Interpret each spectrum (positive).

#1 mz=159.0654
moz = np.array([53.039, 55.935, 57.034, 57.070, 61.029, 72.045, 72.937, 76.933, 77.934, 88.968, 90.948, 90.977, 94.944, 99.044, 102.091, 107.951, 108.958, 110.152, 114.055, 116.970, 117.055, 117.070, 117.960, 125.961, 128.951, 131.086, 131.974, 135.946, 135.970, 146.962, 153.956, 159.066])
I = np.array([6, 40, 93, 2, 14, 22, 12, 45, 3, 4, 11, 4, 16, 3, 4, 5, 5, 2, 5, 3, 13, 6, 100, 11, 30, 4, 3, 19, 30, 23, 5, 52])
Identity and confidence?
Likely formula C7H10O4 ([M+H]+, ion C7H11O4+). Retention time: 6.3 min.

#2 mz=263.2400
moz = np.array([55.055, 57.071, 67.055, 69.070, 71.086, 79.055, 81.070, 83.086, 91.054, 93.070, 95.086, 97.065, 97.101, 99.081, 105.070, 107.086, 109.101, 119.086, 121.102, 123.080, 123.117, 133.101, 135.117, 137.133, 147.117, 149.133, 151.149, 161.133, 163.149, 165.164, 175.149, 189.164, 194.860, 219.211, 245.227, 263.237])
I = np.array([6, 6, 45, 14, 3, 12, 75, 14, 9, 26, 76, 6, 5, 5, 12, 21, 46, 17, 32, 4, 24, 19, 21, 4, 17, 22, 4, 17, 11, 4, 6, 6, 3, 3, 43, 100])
label = ["C4H7+", "C4H9+", "C5H7+", "C5H9+", "C5H11+", "C6H7+", "C6H9+", "C6H11+", "C7H7+", "C7H9+", "C7H11+", "C6H9O+", "C7H13+", "C6H11O+", "C8H9+", "C8H11+", "C8H13+", "C9H11+", "C9H13+", "C8H11O+", "C9H15+", "C10H13+", "C10H15+", "C10H17+", "C11H15+", "C11H17+", "C11H19+", "C12H17+", "C12H19+", "C12H21+ (loss of C6H10O)", "C13H19+ (loss of C5H12O)", "C14H21+ (loss of C4H10O)", "", "", "C18H29+ (loss of H2O)", "precursor"]
Identity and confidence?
Tentative composition C18H31O+. Retention time: 6.3 min.

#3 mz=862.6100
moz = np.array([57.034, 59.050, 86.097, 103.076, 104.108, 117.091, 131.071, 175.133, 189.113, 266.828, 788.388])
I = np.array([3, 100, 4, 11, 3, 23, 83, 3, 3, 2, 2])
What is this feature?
Fragments with one fitting formula: 131.071 C6H11O3+, 117.091 C6H13O2+, 103.076 C5H11O2+, 59.050 C3H7O+. Formula: undetermined. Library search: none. Retention time: 6.3 min.

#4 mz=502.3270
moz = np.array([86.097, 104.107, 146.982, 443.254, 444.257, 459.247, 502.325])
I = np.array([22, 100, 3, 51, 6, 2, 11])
label = ["C5H12N+", "C5H14NO+", "", "C21H41NaO6P+ (loss of C3H9N)", "", "", "precursor"]
Which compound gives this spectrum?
Likely formula C24H50NO6P ([M+Na]+, ion C24H50NNaO6P+). Likely class: Glycerophospholipids. Retention time: 6.3 min.

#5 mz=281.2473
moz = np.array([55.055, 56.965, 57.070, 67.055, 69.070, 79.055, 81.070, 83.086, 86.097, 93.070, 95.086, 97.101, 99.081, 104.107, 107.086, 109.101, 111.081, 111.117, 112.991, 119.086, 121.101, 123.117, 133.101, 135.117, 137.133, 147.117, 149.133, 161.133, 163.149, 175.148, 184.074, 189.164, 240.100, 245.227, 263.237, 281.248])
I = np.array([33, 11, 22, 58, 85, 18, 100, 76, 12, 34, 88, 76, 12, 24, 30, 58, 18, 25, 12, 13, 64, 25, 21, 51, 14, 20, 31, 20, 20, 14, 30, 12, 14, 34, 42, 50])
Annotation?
Precursor loses H2O to 263.237, 2 H2O to 245.227. Fragments with one fitting formula: 163.149 C12H19+, 149.133 C11H17+, 137.133 C10H17+, 135.117 C10H15+, 123.117 C9H15+, 121.101 C9H13+, 111.117 C8H15+, 111.081 C7H11O+, 109.101 C8H13+, 107.086 C8H11+, 99.081 C6H11O+, 97.101 C7H13+, 95.086 C7H11+, 93.070 C7H9+, 83.086 C6H11+, 81.070 C6H9+, 79.055 C6H7+, 69.070 C5H9+, 67.055 C5H7+, 57.070 C4H9+, 55.055 C4H7+. Formula: undetermined. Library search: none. Retention time: 6.3 min.

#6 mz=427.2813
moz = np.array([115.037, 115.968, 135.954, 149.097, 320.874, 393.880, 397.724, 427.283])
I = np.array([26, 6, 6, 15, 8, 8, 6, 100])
label = ["C3H8NaO3+", "", "", "C10H13O+", "", "", "", "precursor"]
What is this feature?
Tentative composition C25H40NaO4+. Another ion of the same compound would help confirm this. Retention time: 6.3 min.

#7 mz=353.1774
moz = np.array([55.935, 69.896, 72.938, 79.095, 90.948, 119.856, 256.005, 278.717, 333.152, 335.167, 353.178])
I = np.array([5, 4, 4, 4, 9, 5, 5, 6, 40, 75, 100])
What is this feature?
Precursor loses H2O to 335.167. Candidate ion formulas, none certain: C19H29O4S+ 0.66. Top candidate: [M+H]+ of C19H28O4S. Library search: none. Retention time: 6.4 min.

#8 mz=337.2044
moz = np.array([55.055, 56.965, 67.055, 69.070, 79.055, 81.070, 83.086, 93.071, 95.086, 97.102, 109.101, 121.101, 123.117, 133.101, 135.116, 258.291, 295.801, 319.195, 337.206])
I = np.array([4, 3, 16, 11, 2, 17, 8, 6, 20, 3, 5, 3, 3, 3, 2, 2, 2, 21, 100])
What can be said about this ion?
Precursor loses H2O to 319.195. Candidate ion formulas, none certain: C19H30ClN2O+ 0.60; C16H33O5S+ 0.27; C18H30N2O2P+ 0.11. Top candidate: [M+H]+ of C19H29ClN2O. If C19H30ClN2O+: assigned ions: 319.195 C19H28ClN2+, 135.116 C10H15+, 133.101 C10H13+, 123.117 C9H15+, 121.101 C9H13+, 109.101 C8H13+, 97.102 C7H13+, 95.086 C7H11+, 93.071 C7H9+, 83.086 C6H11+, 81.070 C6H9+, 79.055 C6H7+, 69.070 C5H9+, 67.055 C5H7+, 55.055 C4H7+. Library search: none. Retention time: 6.4 min.

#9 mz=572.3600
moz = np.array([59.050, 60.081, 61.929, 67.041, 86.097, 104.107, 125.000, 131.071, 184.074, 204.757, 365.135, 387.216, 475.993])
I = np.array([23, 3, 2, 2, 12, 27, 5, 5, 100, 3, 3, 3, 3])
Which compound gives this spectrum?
Tentative composition C30H53NO7P+. The selected precursor is its M+2 isotope peak. Retention time: 6.4 min.

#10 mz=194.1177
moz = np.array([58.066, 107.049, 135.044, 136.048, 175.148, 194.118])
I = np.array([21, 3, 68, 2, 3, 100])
label = ["C3H8N+", "C7H7O+ (loss of C4H9NO)", "C8H7O2+ (loss of C3H9N)", "", "", "precursor"]
Which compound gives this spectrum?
Tentatively (4-carboxyphenyl)methyl-trimethylazanium, C[N+](C)(C)Cc1ccc(C(=O)O)cc1 (C11H16NO2, [M]+). Retention time: 6.4 min.
Candidates for C11H16NO2 [M]+, with the chance of each: (4-carboxyphenyl)methyl-trimethylazanium, C[N+](C)(C)Cc1ccc(C(=O)O)cc1: 0.57; (3-carboxyphenyl)methyl-trimethylazanium, C[N+](C)(C)Cc1cccc(C(=O)O)c1: 0.06; something else: 0.37

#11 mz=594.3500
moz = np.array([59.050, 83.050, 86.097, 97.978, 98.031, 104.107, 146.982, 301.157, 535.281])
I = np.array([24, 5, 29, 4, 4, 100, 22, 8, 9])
label = ["C3H7O+", "C5H7O+", "C5H12N+", "", "", "C5H14NO+", "C2H5NaO4P+", "", "C27H45NaO7P+ (loss of C3H9N)"]
Which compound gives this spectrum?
Tentatively the lipid LPC 22:4 (C30H54NO7P, [M+Na]+). Retention time: 6.4 min.

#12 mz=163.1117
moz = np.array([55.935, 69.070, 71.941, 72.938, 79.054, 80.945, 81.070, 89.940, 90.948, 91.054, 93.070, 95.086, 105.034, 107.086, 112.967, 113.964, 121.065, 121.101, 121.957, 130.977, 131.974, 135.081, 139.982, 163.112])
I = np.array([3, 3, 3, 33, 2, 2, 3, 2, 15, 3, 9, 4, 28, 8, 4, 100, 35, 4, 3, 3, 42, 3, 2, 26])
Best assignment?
Tentative composition C11H15O+. Some main peaks are unassigned, so the spectrum may be mixed. Retention time: 6.5 min.

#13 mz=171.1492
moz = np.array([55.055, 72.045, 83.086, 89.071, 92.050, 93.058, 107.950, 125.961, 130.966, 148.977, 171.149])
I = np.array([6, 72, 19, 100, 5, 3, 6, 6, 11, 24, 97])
label = ["C4H7+", "C3H6NO+ (loss of C6H13N)", "C6H11+ (loss of C3H8N2O)", "C3H9N2O+ (loss of C6H10)", "C6H6N+ (loss of C3H13NO)", "", "", "", "", "", "precursor"]
Annotation?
Tentatively 3-Cyclohexyl-1,1-dimethylurea, CN(C)C(=O)NC1CCCCC1 (C9H18N2O, [M+H]+). Retention time: 6.6 min.
Candidates for C9H18N2O [M+H]+, with the chance of each: 3-Cyclohexyl-1,1-dimethylurea, CN(C)C(=O)NC1CCCCC1: 0.58; something else: 0.42

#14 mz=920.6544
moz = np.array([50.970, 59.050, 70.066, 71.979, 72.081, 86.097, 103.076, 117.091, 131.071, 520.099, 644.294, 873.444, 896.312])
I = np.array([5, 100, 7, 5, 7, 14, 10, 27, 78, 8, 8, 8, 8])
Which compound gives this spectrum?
Fragments with one fitting formula: 131.071 C6H11O3+, 117.091 C6H13O2+, 103.076 C5H11O2+, 86.097 C5H12N+, 72.081 C4H10N+, 70.066 C4H8N+, 59.050 C3H7O+. Formula: undetermined. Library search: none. Retention time: 6.6 min.

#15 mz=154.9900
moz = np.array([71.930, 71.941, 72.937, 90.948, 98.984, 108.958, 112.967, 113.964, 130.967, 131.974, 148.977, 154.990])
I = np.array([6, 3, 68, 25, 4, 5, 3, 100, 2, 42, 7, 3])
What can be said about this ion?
Likely inorganic or metal-containing ion. Retention time: 6.6 min.

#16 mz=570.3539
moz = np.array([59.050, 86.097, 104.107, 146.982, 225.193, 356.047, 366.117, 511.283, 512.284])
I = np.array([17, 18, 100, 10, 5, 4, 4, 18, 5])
label = ["C3H7O+", "C5H12N+", "C5H14NO+", "C2H5NaO4P+", "", "", "", "", ""]
What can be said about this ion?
Tentatively the lipid LPC 20:2 (C28H54NO7P, [M+Na]+). Retention time: 6.6 min.

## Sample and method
Species: Mus musculus
Acquired on: Q Exactive
Material: caecum
Extract: methanol-water (1:1)
Method: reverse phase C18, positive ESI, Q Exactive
Dataset: ABX 3D Mouse Plates 1-16
Tags: 3DMouse
